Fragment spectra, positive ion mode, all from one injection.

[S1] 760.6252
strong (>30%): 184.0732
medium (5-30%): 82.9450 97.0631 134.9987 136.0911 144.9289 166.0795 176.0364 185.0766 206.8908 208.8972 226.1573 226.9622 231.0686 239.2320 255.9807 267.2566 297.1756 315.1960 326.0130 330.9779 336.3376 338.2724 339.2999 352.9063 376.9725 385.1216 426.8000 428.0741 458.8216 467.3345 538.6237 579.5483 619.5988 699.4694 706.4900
Best ion formula, uncertain: C43H87NO7P+. A better scan would help confirm this. Retention 8.8 min.

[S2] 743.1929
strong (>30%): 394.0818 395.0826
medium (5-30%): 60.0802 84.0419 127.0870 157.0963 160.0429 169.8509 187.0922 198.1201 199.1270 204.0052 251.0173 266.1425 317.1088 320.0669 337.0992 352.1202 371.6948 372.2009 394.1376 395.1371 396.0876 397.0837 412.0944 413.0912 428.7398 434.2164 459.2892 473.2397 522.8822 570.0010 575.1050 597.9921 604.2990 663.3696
No confident match or formula. Retention 3.6 min.

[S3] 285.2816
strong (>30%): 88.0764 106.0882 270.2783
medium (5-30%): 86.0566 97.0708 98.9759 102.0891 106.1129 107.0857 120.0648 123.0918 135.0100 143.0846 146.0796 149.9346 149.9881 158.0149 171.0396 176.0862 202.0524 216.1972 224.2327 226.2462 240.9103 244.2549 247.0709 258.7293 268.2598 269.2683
Unassigned. Retention 5.8 min.

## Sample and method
Organism or sample type: Homo sapiens
Acquired on: maXis
Preparation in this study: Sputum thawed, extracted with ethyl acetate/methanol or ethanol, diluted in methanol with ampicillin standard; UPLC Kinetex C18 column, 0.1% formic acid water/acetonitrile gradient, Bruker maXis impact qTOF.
Material: mouth rinse
Method: C18 reversed-phase, positive ESI, maXis qTOF
Title: Cross Sectional CF Sputum Samples
Repository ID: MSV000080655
